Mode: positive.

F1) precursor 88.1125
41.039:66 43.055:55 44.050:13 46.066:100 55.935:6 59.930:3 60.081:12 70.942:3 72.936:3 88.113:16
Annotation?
Ion C5H14N+, likely [M+H]+ of C5H13N; structure open. Likely class: Organonitrogen compounds.
Candidates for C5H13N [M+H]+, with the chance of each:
  16% N-ethylpropan-1-amine, CCCNCC
  8% N,N-dimethylpropan-1-amine, CCCN(C)C
  4% N-ethylpropan-2-amine, CCNC(C)C
  3% methanidyl-methyl-propan-2-ylazanium, [CH2-][NH+](C)C(C)C
  69% other
Peaks:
  88.113 = C5H14N+ (precursor)
  60.081 = C3H10N+ loss of C2H4
  46.066 = C2H8N+ loss of C3H6
  44.050 = C2H6N+ loss of C3H8
  43.055 = C3H7+ loss of C2H7N
  41.039 = C3H5+ loss of C2H9N

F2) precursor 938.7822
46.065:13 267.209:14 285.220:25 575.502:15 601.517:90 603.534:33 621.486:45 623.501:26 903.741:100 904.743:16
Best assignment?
Neutral losses: H2O + NH3 to 903.741. Low-mass fragments fit 46.065 C2H8N+.

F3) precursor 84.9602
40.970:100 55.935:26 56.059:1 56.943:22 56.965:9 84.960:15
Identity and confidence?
Reads as inorganic or metal-containing ion.

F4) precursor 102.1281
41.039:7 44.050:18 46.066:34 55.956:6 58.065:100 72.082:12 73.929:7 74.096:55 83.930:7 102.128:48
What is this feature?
[M+H]+ of C6H15N, probably Triethylamine, CCN(CC)CC. Likely class: Organonitrogen compounds.
Candidates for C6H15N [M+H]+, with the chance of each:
  80% Triethylamine, CCN(CC)CC
  20% other
Peaks:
  102.128 = C6H16N+ (precursor)
  74.096 = C4H12N+ loss of C2H4
  72.082 = C4H10N+ loss of C2H6
  58.065 = C3H8N+ loss of C3H8
  46.066 = C2H8N+ loss of C4H8
  44.050 = C2H6N+ loss of C4H10
  41.039 = C3H5+ loss of C3H11N

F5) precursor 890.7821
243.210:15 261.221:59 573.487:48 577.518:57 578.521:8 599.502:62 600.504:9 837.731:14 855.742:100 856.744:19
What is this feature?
Ion C55H104NO7+, likely [M+NH4]+ of C55H100O7; structure open. Likely class: Glycerolipids.
Peaks:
  855.742 = C55H99O6+ loss of H2O + NH3
  837.731 = C55H97O5+ loss of 2 H2O + NH3
  577.518 = C37H69O4+
  573.487 = C37H65O4+
  261.221 = C18H29O+
  243.210 = C18H27+

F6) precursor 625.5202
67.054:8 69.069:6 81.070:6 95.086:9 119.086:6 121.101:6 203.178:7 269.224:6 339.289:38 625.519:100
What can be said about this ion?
Ion C41H69O4+, likely [M+H-H2O]+ of C41H70O5; structure open.
Peaks:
  625.519 = C41H69O4+ (precursor)
  339.289 = C21H39O3+
  121.101 = C9H13+
  119.086 = C9H11+
  95.086 = C7H11+
  81.070 = C6H9+
  69.069 = C5H9+
  67.054 = C5H7+

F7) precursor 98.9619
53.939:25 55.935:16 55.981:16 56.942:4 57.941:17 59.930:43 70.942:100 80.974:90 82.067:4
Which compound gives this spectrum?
Reads as inorganic or metal-containing ion.

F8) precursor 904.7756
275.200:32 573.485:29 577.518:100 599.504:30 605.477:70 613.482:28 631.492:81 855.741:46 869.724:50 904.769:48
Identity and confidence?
No annotation.

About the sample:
Species: Homo sapiens
Acquired on: 6545 Q-TOF LC/MS
Study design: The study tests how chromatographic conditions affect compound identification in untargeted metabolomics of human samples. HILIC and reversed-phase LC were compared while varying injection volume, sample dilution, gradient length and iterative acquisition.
Dose: 50 uL injection
Title: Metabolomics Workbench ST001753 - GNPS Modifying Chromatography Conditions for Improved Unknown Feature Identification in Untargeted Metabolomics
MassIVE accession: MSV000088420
